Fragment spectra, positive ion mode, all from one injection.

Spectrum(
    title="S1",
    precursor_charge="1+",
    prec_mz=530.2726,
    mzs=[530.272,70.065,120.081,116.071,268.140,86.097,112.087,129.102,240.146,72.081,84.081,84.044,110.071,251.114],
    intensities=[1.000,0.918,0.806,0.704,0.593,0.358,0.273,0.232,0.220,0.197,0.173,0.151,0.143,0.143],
    ann=["precursor","C4H8N+","C8H10N+","C5H10NO2+","C11H18N5O3+","C5H12N+","C5H10N3+","C6H13N2O+","C10H18N5O2+","C4H10N+","C5H10N+","C4H6NO+","C5H8N3+","C11H15N4O3+"]
)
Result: C25H36N7O6+; most likely C25H35N7O6 as [M+H]+. No structure assigned. Likely class: Polypeptides. Estimated probability 0.87. RT 162 s.

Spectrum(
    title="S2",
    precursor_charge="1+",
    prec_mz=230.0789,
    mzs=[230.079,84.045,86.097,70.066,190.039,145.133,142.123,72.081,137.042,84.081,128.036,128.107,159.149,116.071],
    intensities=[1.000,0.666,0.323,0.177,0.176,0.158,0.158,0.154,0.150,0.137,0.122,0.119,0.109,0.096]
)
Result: Ion formula probably C11H13NNaO3+. RT 162 s.

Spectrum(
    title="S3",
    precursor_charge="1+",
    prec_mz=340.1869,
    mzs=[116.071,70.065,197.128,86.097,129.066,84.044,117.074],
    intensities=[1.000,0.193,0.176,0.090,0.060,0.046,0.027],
    ann=["C5H10NO2+","C4H8N+","C10H17N2O2+","C5H12N+","C5H9N2O2+","C4H6NO+",""]
)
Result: Tentatively CCC(C)C(NC(=O)C1CCC(=O)N1)C(=O)N1CCCC1C(=O)O or a related isomer (C16H25N3O5, [M+H]+). Estimated probability 0.60. RT 163 s.
Structure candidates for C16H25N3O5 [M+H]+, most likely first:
- CCC(C)C(NC(=O)C1CCC(=O)N1)C(=O)N1CCCC1C(=O)O (0.60)
- CC(C)CC(NC(=O)C1CCC(=O)N1)C(=O)N1CCCC1C(=O)O (0.11)
- other (0.29)

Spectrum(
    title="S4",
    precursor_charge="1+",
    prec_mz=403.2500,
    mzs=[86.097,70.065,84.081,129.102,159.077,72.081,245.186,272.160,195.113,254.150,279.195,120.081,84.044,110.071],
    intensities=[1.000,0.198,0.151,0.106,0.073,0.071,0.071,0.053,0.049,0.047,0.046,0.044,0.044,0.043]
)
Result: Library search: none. Formula: undetermined. By mass alone: 159.077 C6H11N2O3+, 129.102 C6H13N2O+, 86.097 C5H12N+, 84.081 C5H10N+, 72.081 C4H10N+, 70.065 C4H8N+. RT 164 s.

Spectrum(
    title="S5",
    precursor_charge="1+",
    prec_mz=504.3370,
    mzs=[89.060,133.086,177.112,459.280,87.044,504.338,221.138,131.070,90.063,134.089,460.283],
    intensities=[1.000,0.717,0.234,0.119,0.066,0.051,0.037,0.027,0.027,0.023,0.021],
    ann=["C4H9O2+","C6H13O3+","C8H17O4+","C20H43O11+ (C2H7N lost)","C4H7O2+","precursor","","","","",""]
)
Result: [M+NH4]+ of C22H46O11; best candidate, uncertain: CCOCCOCCOCCOCCOCCOCCOCCOCCOCCOCCO. Estimated probability 0.64. RT 165 s.
Structure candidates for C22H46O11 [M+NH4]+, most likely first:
- CCOCCOCCOCCOCCOCCOCCOCCOCCOCCOCCO (0.64)
- OCCOCCOCCOCCOCCCCOCCOCCOCCOCCOCCO (0.03)
- other (0.33)

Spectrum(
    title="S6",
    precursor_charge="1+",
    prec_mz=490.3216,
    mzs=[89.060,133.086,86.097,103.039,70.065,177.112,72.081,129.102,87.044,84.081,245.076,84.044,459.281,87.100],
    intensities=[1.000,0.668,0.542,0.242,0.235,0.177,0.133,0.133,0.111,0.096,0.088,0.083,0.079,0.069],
    ann=["C4H9O2+","C6H13O3+","","C4H7O3+","","C8H17O4+","","","C4H7O2+","","","","C20H43O11+ (CH5N lost)",""]
)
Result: Ion formula probably C21H48NO11+. Estimated probability 0.50. RT 166 s.

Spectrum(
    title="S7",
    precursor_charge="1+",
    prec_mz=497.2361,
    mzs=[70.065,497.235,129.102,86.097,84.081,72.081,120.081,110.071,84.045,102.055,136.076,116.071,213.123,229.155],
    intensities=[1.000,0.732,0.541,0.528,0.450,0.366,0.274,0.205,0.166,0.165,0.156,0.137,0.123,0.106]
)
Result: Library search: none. Formula: undetermined. By mass alone: 136.076 C8H10NO+, 129.102 C6H13N2O+, 120.081 C8H10N+, 116.071 C5H10NO2+, 110.071 C5H8N3+, 102.055 C4H8NO2+, 86.097 C5H12N+, 84.081 C5H10N+, 84.045 C4H6NO+, 72.081 C4H10N+, 70.065 C4H8N+. RT 166 s.

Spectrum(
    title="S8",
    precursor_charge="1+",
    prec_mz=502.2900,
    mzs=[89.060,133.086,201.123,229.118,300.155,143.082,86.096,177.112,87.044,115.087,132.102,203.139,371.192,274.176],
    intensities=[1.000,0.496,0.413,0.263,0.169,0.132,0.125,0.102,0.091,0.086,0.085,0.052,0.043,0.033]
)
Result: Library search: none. Tentative formulas, best first: C27H40N3O6+ (score 0.14, explains 92%). By mass alone: 143.082 C6H11N2O2+, 133.086 C6H13O3+, 132.102 C6H14NO2+, 115.087 C5H11N2O+, 89.060 C4H9O2+, 87.044 C4H7O2+, 86.096 C5H12N+. RT 171 s.

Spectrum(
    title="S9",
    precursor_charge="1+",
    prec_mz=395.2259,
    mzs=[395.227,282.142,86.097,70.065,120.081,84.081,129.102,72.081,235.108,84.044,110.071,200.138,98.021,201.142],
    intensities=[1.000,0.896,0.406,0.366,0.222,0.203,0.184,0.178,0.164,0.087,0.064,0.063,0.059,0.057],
    ann=["precursor","C11H21N3NaO4+","C5H12N+","C4H8N+","C8H10N+","C5H10N+","C6H13N2O+","C4H10N+","","C4H6NO+","C5H8N3+","C9H18N3O2+","C2H5NNaO2+",""]
)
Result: Ion formula probably C17H32N4NaO5+. Estimated probability 0.69. RT 171 s.

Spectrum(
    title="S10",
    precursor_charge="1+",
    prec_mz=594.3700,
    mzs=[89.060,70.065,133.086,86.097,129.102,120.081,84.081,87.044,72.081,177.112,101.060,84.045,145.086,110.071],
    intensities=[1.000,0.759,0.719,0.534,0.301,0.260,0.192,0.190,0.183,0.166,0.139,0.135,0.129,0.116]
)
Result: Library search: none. Formula: undetermined. By mass alone: 145.086 C7H13O3+, 133.086 C6H13O3+, 129.102 C6H13N2O+, 120.081 C8H10N+, 110.071 C5H8N3+, 101.060 C5H9O2+, 89.060 C4H9O2+, 87.044 C4H7O2+, 86.097 C5H12N+, 84.081 C5H10N+, 84.045 C4H6NO+, 72.081 C4H10N+, 70.065 C4H8N+. RT 172 s.

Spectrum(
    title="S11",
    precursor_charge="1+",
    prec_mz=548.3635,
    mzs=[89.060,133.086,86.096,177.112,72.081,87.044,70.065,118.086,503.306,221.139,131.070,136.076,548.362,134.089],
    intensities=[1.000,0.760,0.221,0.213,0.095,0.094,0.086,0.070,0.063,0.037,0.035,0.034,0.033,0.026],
    ann=["C4H9O2+","C6H13O3+","C5H12N+","C8H17O4+","C4H10N+","C4H7O2+","C4H8N+","C5H12NO2+","C22H47O12+ (C2H7N lost)","","","","precursor",""]
)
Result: Ion formula probably C24H54NO12+. Estimated probability 0.66. RT 172 s.

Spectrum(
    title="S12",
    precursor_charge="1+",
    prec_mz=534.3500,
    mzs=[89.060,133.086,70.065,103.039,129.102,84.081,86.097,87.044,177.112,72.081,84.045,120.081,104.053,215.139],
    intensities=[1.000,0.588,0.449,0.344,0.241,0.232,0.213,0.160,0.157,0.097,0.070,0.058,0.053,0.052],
    ann=["C4H9O2+","C6H13O3+","","C4H7O3+","","","","C4H7O2+","C8H17O4+","","","","",""]
)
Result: Ion formula probably C23H52NO12+. Likely class: Organooxygen compounds. A better scan would help confirm this. Estimated probability 0.87. RT 173 s.

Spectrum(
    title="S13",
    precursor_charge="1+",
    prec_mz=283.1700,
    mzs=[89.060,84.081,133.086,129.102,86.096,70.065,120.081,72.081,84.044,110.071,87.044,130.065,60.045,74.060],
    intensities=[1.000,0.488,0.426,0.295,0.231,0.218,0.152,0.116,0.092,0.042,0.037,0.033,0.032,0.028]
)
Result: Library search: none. Formula: undetermined. By mass alone: 133.086 C6H13O3+, 120.081 C8H10N+, 89.060 C4H9O2+, 86.096 C5H12N+, 84.081 C5H10N+, 72.081 C4H10N+, 70.065 C4H8N+. RT 173 s.

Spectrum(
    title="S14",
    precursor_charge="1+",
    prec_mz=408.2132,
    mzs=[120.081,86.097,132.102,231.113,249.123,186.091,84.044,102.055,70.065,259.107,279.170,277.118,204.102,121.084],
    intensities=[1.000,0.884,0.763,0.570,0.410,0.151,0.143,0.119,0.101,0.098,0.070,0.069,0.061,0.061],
    ann=["C8H10N+","C5H12N+","C6H14NO2+","C13H15N2O2+","C13H17N2O3+","C12H12NO+","C4H6NO+","C4H8NO2+","C4H8N+","C14H15N2O3+","C15H23N2O3+","C14H17N2O4+","C12H14NO2+",""]
)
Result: Tentatively Glu-Phe-Ile, CCC(C)C(NC(=O)C(Cc1ccccc1)NC(=O)C(N)CCC(=O)O)C(=O)O or a related isomer (C20H29N3O6, [M+H]+). Estimated probability 0.52. RT 175 s.
Structure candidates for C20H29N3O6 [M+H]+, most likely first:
- Glu-Phe-Ile, CCC(C)C(NC(=O)C(Cc1ccccc1)NC(=O)C(N)CCC(=O)O)C(=O)O (0.08)
- Glu-Phe-Leu, CC(C)CC(NC(=O)C(Cc1ccccc1)NC(=O)C(N)CCC(=O)O)C(=O)O (0.07)
- other (0.85)

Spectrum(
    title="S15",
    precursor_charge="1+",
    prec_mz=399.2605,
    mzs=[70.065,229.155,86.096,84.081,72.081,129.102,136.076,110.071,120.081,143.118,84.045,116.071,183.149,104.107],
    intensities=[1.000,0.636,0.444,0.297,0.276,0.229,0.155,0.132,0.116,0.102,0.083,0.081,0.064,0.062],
    ann=["C4H8N+","C11H21N2O3+","C5H12N+","C5H10N+","C4H10N+","C6H13N2O+","C8H10NO+","C5H8N3+","C8H10N+","C7H15N2O+","C4H6NO+","C5H10NO2+","C10H19N2O+","C5H14NO+"]
)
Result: C19H35N4O5+; most likely C19H34N4O5 as [M+H]+. No structure assigned. A better scan would help confirm this. Estimated probability 0.79. RT 176 s.
Structure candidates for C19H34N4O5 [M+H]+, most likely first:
- CCC(C)C(NC(=O)CN)C(=O)NC(C(=O)N1CCCC1C(=O)O)C(C)CC (in silico) (0.05)
- CCC(C)C(NC(=O)CN)C(=O)NC(CC(C)C)C(=O)N1CCCC1C(=O)O (in silico) (0.05)
- other (0.90)

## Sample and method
Organism or sample type: Homo sapiens
Mass spectrometer: Q Exactive
Preparation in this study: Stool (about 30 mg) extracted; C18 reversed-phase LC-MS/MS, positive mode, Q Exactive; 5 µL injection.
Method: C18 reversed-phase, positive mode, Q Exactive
Material: feces
Clinical group: inflammatory bowel disease
Data set: SEED - Hyperbaric
Tags: stool
